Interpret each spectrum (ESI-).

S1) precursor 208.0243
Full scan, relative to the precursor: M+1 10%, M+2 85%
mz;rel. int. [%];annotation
65.9991;100.0;C3NO- (C6H6O4 lost)
59.0151;9.1;
61.9909;6.2;
139.0533;4.7;
-> Likely formula C9H7NO5 ([M-H]-, ion C9H6NO5-). Estimated probability 0.71. Eluted at 0.7 min. Collision energy 30.
Chance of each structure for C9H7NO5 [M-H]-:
- 3-(2-nitrophenyl)-2-oxopropanoic acid, O=C(O)C(=O)Cc1ccccc1[N+](=O)[O-] (0.15)
- none of these (0.85)

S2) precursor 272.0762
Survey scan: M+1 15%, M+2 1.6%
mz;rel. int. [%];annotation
87.0090;100.0;C3H3O3- (C8H11NO4 lost)
99.0072;28.3;C4H3O3- (C7H11NO4 lost)
112.0378;14.0;
129.0170;8.6;
65.9976;8.5;C3NO-
122.0271;8.4;
146.0231;5.7;
97.0301;5.6;C5H5O2- (C6H9NO5 lost)
69.0342;4.7;C4H5O-
-> Likely formula C11H15NO7 ([M-H]-, ion C11H14NO7-). Estimated probability 0.70. Eluted at 0.7 min. Collision energy 30.

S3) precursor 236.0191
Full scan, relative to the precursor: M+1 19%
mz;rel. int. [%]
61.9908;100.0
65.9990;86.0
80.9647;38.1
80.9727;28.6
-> Best ion formula, uncertain: C10H6NO6-. Some main peaks are unassigned, so the spectrum may be mixed. Eluted at 0.7 min. Collision energy 30.

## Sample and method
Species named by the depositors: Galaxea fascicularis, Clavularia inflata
Instrument: ABI Sciex 6600 TripleTOF
Time: 72 h
Material: whole coral holobiont
Treatment: control (27 °C)
Method: HILIC, negative mode
This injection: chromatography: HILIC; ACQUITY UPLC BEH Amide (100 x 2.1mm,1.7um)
Dataset: Lineage-Specific Thermal Tolerance Mechanisms in Stony and Soft Corals: Insights from Photophysiology and Metabolomics
